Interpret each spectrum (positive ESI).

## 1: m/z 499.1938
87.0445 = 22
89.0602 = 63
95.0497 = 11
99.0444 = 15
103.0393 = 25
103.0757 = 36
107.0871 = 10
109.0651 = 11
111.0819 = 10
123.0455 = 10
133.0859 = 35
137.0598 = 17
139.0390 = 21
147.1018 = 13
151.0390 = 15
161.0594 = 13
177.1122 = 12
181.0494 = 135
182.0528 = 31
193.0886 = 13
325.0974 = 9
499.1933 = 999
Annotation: Ion C25H32NaO9+, likely [M+Na]+ of C25H32O9; structure open. Another ion of the same compound would help confirm this. (p = 0.75). tR 2.9 min.

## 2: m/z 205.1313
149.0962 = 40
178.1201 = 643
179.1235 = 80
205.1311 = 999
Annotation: Precursor loses HCN to 178.1201. Best ion formula, uncertain: C10H18N2NaO+. (p = 0.85). tR 2.9 min.

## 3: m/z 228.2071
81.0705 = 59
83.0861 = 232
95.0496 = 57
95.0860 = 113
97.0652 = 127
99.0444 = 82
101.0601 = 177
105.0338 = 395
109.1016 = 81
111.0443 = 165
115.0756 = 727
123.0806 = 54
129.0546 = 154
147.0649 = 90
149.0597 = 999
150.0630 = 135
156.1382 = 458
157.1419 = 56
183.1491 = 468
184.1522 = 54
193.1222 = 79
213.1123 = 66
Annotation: Precursor loses C2H7N to 183.1491. Best ion formula, uncertain: C12H26N3O+. A better scan would help confirm this. Some main peaks are unassigned, so the spectrum may be mixed. tR 2.9 min.

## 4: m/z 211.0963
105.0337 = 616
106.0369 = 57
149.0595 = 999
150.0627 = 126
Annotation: [M+H]+ of C11H14O4, probably 2-(2-Hydroxyethoxy)ethyl benzoate, O=C(OCCOCCO)c1ccccc1. Likely class: Benzene and substituted derivatives. (p = 0.76). tR 2.9 min.
Chance of each structure for C11H14O4 [M+H]+: 2-(2-Hydroxyethoxy)ethyl benzoate, O=C(OCCOCCO)c1ccccc1: 0.76 | something else: 0.24

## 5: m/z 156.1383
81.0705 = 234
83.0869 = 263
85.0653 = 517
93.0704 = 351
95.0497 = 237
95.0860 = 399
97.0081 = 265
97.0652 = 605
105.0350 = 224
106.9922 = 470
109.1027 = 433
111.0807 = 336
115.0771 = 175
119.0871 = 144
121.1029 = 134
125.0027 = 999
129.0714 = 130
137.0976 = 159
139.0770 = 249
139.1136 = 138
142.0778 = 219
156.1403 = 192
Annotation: Precursor loses C2H7N to 111.0807, C3H9N to 97.0652. Ion formula C9H18NO+; adduct and structure open. Some main peaks are unassigned, so the spectrum may be mixed. tR 2.9 min.

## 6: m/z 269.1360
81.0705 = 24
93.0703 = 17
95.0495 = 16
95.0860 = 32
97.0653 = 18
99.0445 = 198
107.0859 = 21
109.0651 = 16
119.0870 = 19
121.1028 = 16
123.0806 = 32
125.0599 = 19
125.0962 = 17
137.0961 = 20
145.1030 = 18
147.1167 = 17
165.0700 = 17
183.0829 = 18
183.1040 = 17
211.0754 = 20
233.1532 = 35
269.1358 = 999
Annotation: Assigned ions: 137.0961 C9H13O+, 123.0806 C8H11O+, 107.0859 C8H11+, 99.0445 C5H7O2+, 95.0860 C7H11+, 81.0705 C6H9+. Best ion formula, uncertain: C12H22NaO5+. (p = 0.59). tR 2.9 min.

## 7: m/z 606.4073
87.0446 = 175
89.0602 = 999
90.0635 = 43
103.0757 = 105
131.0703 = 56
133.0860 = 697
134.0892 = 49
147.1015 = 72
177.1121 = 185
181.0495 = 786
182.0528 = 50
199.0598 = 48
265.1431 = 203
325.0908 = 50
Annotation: Ion C27H60NO13+, likely [M+NH4]+ of C27H56O13; structure open. Likely class: Organooxygen compounds. A better scan would help confirm this. (p = 0.84). tR 2.9 min.

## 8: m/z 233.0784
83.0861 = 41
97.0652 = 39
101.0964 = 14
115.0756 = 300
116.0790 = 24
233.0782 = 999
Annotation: Best ion formula, uncertain: C11H14NaO4+. A better scan would help confirm this. (p = 0.79). tR 3.0 min.

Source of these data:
Listed for the study as a whole: Homo sapiens, environmental samples
Mass spectrometer: Orbitrap (Q-Exactive)
Study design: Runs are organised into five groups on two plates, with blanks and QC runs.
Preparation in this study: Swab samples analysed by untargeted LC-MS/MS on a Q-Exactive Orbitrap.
Material: swab
MassIVE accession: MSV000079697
